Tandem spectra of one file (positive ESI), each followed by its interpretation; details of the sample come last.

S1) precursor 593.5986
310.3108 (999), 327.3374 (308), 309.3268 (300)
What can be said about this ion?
Likely CCCCCCCCCCCCCCCCCC(=O)NCCNC(=O)CCCCCCCCCCCCCCCCC or a close isomer (C38H76N2O2, [M+H]+). Eluted at 909 s. Energy setting: 27.5.
Annotated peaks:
- 309.3268 C20H41N2+
- 310.3108 C20H40NO+
- 327.3374 C20H43N2O+
Chance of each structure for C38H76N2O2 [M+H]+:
- 75% CCCCCCCCCCCCCCCCCC(=O)NCCNC(=O)CCCCCCCCCCCCCCCCC
- 25% something else

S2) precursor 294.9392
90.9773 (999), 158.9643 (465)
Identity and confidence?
Likely inorganic or metal-containing ion. Eluted at 909 s. Energy setting: 27.5.

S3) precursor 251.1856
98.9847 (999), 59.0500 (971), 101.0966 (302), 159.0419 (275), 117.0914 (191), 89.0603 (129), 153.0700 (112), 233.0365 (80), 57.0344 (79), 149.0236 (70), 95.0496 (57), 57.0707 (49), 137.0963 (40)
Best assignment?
Likely formula C12H26O5 ([M+H]+, ion C12H27O5+). Likely class: Organooxygen compounds. The spectrum may be mixed. Eluted at 910 s. Energy setting: 27.5.
Annotated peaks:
- 57.0344 C3H5O+
- 57.0707 C4H9+
- 59.0500 C3H7O+
- 89.0603 C4H9O2+
- 95.0496 C6H7O+
- 101.0966 C6H13O+
- 117.0914 C6H13O2+
- 137.0963 C9H13O+
Chance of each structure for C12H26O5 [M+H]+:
- 31% Tetrapropylene glycol, CC(O)COC(C)COC(C)COC(C)CO
- 6% 1-[2-[2-(2-hydroxypropoxy)propoxy]propoxy]propan-2-ol, CC(O)COCC(C)OCC(C)OCC(C)O
- 5% 3-[3-[3-(3-hydroxypropoxy)propoxy]propoxy]propan-1-ol, OCCCOCCCOCCCOCCCO
- 3% CC(O)COC(C)COCC(C)OCC(C)O
- 55% something else

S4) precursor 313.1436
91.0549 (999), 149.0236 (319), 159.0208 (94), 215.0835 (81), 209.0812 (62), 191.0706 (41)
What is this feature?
Likely Benzyl butyl phthalate, CCCCOC(=O)c1ccccc1C(=O)OCc1ccccc1 or a close isomer (C19H20O4, [M+H]+). Eluted at 911 s. Energy setting: 27.5.
Annotated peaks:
- 91.0549 C7H7+
- 149.0236 C8H5O3+
- 191.0706 C11H11O3+
- 209.0812 C11H13O4+
Chance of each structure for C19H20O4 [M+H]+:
- 83% Benzyl butyl phthalate, CCCCOC(=O)c1ccccc1C(=O)OCc1ccccc1
- 17% something else

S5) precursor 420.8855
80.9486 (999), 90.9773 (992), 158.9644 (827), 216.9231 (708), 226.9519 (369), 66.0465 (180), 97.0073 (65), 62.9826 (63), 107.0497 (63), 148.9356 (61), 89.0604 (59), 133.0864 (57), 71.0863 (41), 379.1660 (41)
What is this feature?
Likely inorganic or metal-containing ion. Eluted at 912 s. Energy setting: 27.5.

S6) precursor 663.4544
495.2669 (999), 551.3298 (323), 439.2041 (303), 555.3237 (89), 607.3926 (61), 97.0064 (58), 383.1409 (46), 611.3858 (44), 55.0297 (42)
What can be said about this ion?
[M+H]+ of C42H63O4P, probably Tris(2,4-di-tert-butylphenyl)phosphate, CC(C)(C)c1ccc(OP(=O)(Oc2ccc(C(C)(C)C)cc2C(C)(C)C)Oc2ccc(C(C)(C)C)cc2C(C)(C)C)c(C(C)(C)C)c1. Eluted at 913 s. Energy setting: 27.5.
Annotated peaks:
- 383.1409 C22H24O4P+
- 439.2041 C26H32O4P+
- 495.2669 C30H40O4P+
- 551.3298 C34H48O4P+
- 607.3926 C38H56O4P+
Chance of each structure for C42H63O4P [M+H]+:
- 77% Tris(2,4-di-tert-butylphenyl)phosphate, CC(C)(C)c1ccc(OP(=O)(Oc2ccc(C(C)(C)C)cc2C(C)(C)C)Oc2ccc(C(C)(C)C)cc2C(C)(C)C)c(C(C)(C)C)c1
- 4% tris(3,5-ditert-butylphenyl) phosphate, CC(C)(C)c1cc(OP(=O)(Oc2cc(C(C)(C)C)cc(C(C)(C)C)c2)Oc2cc(C(C)(C)C)cc(C(C)(C)C)c2)cc(C(C)(C)C)c1
- 19% something else

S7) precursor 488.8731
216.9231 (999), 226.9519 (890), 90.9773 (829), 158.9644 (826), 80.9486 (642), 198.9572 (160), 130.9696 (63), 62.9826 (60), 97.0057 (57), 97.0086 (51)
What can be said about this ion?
Likely inorganic or metal-containing ion. Eluted at 915 s. Energy setting: 27.5.

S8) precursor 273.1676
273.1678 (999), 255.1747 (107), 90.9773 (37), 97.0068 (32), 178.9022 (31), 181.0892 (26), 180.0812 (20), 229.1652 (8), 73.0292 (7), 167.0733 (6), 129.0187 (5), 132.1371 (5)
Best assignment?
Ion formula C12H26NaO5+; adduct and structure open. This ion alone may not settle the call. Eluted at 915 s. Energy setting: 27.5.

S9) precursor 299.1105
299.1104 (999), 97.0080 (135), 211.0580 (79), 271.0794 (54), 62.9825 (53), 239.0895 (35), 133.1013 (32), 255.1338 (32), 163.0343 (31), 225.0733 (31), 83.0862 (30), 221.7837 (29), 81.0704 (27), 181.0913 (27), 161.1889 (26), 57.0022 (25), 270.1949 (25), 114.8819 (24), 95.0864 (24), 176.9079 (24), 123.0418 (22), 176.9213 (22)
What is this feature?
Ion formula C12H20NaO7+; adduct and structure open. Eluted at 916 s. Energy setting: 27.5.

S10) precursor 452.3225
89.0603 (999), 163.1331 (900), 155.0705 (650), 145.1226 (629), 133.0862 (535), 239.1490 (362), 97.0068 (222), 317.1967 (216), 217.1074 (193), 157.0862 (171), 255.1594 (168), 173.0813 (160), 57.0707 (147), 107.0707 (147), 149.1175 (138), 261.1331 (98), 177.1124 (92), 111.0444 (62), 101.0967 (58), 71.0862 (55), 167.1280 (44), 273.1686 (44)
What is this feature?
[M+NH4]+ of C22H42O8, probably Bis[2-(2-butoxyethoxy)ethyl] hexandioate, CCCCOCCOCCOC(=O)CCCCC(=O)OCCOCCOCCCC. Eluted at 917 s. Energy setting: 27.5.
Annotated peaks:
- 57.0707 C4H9+
- 71.0862 C5H11+
- 89.0603 C4H9O2+
- 101.0967 C6H13O+
- 107.0707 C4H11O3+
- 111.0444 C6H7O2+
- 133.0862 C6H13O3+
- 145.1226 C8H17O2+
- 149.1175 C7H17O3+
- 155.0705 C8H11O3+
- 157.0862 C8H13O3+
- 163.1331 C8H19O3+
- 173.0813 C8H13O4+
- 177.1124 C8H17O4+
- 217.1074 C10H17O5+
- 239.1490 C10H23O6+
Chance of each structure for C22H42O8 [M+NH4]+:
- 72% Bis[2-(2-butoxyethoxy)ethyl] hexandioate, CCCCOCCOCCOC(=O)CCCCC(=O)OCCOCCOCCCC
- 28% something else

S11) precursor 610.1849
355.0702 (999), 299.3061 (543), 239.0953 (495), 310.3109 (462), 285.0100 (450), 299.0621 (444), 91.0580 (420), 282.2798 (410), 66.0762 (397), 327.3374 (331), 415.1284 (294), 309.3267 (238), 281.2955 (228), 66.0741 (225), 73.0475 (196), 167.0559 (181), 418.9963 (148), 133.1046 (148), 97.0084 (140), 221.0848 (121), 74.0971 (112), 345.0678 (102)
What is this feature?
Likely siloxane background ion. This scan alone may not settle the call. Eluted at 918 s. Energy setting: 27.5.

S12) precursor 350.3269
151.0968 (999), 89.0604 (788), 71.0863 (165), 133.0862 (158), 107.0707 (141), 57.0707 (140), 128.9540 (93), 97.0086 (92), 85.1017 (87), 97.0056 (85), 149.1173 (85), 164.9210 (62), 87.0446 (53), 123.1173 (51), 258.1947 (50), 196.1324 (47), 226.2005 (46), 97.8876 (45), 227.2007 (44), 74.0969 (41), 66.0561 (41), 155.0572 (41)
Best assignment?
Likely formula C19H40O4 ([M+NH4]+, ion C19H44NO4+). Likely class: Organooxygen compounds. Eluted at 918 s. Energy setting: 27.5.
Annotated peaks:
- 57.0707 C4H9+
- 71.0863 C5H11+
- 85.1017 C6H13+
- 87.0446 C4H7O2+
- 107.0707 C4H11O3+
- 123.1173 C9H15+
- 149.1173 C7H17O3+
- 151.0968 C6H15O4+
Chance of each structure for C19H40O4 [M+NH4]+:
- 50% 2-[2-(2-tridecoxyethoxy)ethoxy]ethanol, CCCCCCCCCCCCCOCCOCCOCCO
- 7% 2-[2-(2-tridecan-2-yloxyethoxy)ethoxy]ethanol, CCCCCCCCCCCC(C)OCCOCCOCCO
- 3% 2-[2-[2-(11-methyldodecoxy)ethoxy]ethoxy]ethanol, CC(C)CCCCCCCCCCOCCOCCOCCO
- 40% something else

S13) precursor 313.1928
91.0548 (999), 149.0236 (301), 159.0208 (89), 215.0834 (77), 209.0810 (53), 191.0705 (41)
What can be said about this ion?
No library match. Candidate ion formulas, none certain: C17H30O3P+ (score 0.34, explains 61%). Small ions: 91.0548 C7H7+. The spectrum may be mixed. Eluted at 919 s. Energy setting: 27.5.

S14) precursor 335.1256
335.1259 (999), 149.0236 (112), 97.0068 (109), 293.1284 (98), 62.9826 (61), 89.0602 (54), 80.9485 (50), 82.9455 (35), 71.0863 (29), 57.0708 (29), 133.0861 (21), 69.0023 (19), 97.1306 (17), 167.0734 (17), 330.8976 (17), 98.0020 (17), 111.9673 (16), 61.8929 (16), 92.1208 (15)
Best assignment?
Ion formula C19H20NaO4+; adduct and structure open. This ion alone may not settle the call. Eluted at 919 s. Energy setting: 27.5.

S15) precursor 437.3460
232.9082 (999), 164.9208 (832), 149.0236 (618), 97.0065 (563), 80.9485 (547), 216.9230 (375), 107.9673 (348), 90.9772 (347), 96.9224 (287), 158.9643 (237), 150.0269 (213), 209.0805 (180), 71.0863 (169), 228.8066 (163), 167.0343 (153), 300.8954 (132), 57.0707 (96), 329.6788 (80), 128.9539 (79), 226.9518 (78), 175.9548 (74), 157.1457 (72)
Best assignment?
Ion formula C26H46NO4+; adduct and structure open. What was isolated is the M+1 isotope of that ion. Eluted at 921 s. Energy setting: 27.5.

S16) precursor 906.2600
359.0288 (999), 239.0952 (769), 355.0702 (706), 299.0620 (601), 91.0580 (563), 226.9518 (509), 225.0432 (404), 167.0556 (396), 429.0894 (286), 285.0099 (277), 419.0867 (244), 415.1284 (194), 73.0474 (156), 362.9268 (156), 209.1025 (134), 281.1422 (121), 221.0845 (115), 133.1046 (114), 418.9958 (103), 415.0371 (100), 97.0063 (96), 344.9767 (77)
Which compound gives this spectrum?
Likely siloxane background ion. Eluted at 921 s. Energy setting: 27.5.

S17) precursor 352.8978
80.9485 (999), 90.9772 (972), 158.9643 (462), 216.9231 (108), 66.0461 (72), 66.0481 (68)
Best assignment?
Likely inorganic or metal-containing ion. Eluted at 922 s. Energy setting: 27.5.

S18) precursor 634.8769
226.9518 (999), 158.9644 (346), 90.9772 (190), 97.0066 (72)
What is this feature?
Likely inorganic or metal-containing ion. Eluted at 923 s. Energy setting: 27.5.

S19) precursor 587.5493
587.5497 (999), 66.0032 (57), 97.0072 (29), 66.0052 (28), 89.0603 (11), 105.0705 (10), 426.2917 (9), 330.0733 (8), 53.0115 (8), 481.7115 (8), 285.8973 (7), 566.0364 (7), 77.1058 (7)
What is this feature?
Ion formula C36H72N2NaO2+; adduct and structure open. This ion alone may not settle the call. Eluted at 923 s. Energy setting: 27.5.

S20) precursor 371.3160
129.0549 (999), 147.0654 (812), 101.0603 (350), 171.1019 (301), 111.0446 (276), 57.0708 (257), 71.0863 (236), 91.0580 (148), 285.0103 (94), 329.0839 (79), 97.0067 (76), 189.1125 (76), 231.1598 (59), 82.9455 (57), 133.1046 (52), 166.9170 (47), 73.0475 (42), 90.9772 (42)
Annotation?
Tentatively Di(2-ethylhexyl) adipate, CCCCC(CC)COC(=O)CCCCC(=O)OCC(CC)CCCC (C22H42O4, [M+H]+). Eluted at 923 s. Energy setting: 27.5.
Annotated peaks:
- 57.0708 C4H9+
- 71.0863 C5H11+
- 101.0603 C5H9O2+
- 111.0446 C6H7O2+
- 129.0549 C6H9O3+
- 147.0654 C6H11O4+
- 171.1019 C9H15O3+
- 189.1125 C9H17O4+
- 231.1598 C12H23O4+
Chance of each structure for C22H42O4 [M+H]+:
- 66% Di(2-ethylhexyl) adipate, CCCCC(CC)COC(=O)CCCCC(=O)OCC(CC)CCCC
- 8% Dioctyl adipate, CCCCCCCCOC(=O)CCCCC(=O)OCCCCCCCC
- 26% something else

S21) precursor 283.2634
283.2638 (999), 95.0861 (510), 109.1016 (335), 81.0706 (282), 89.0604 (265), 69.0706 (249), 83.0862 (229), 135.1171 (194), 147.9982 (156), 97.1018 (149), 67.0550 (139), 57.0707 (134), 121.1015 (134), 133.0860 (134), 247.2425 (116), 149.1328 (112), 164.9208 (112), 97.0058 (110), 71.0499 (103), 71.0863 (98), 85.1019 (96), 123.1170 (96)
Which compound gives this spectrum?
Likely formula C18H34O2 ([M+H]+, ion C18H35O2+). Eluted at 923 s. Energy setting: 27.5.
Annotated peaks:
- 57.0707 C4H9+
- 67.0550 C5H7+
- 69.0706 C5H9+
- 71.0499 C4H7O+
- 71.0863 C5H11+
- 81.0706 C6H9+
- 83.0862 C6H11+
- 85.1019 C6H13+
- 95.0861 C7H11+
- 97.1018 C7H13+
- 109.1016 C8H13+
- 121.1015 C9H13+
- 123.1170 C9H15+
- 135.1171 C10H15+
- 149.1328 C11H17+
- 247.2425 C18H31+
- 283.2638 C18H35O2+ (precursor)

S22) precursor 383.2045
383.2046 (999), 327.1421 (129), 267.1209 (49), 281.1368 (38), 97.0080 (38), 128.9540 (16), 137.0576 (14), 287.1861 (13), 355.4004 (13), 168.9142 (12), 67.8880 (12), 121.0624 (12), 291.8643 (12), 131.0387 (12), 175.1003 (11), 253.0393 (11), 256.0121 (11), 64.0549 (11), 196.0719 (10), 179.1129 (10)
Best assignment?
[M+Na]+ of C18H32O7, probably Tributyl citrate, CCCCOC(=O)CC(O)(CC(=O)OCCCC)C(=O)OCCCC. Likely class: Carboxylic acids and derivatives. This scan alone may not settle the call. Eluted at 925 s. Energy setting: 27.5.
Annotated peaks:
- 121.0624 C6H10NaO+
- 137.0576 C6H10NaO2+
- 267.1209 C12H20NaO5+
- 281.1368 C13H22NaO5+
- 287.1861 C15H27O5+
- 327.1421 C14H24NaO7+
- 383.2046 C18H32NaO7+ (precursor)
Chance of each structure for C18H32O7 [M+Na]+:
- 79% Tributyl citrate, CCCCOC(=O)CC(O)(CC(=O)OCCCC)C(=O)OCCCC
- 6% tris(2-methylpropyl) 2-hydroxypropane-1,2,3-tricarboxylate, CC(C)COC(=O)CC(O)(CC(=O)OCC(C)C)C(=O)OCC(C)C
- 15% something else

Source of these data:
Organism or sample type: Homo sapiens
Mass spectrometer: Thermo Q Exactive Orbitrap
Preparation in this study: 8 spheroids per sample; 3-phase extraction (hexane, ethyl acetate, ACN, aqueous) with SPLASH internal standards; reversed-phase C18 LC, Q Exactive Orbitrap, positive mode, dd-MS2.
Treatment: adipogenic differentiation cocktail
Strain: TERT-hWA
Method: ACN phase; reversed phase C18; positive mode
Time: day 6
Extract: ACN phase
Material: Adipocyte spheroids
Study: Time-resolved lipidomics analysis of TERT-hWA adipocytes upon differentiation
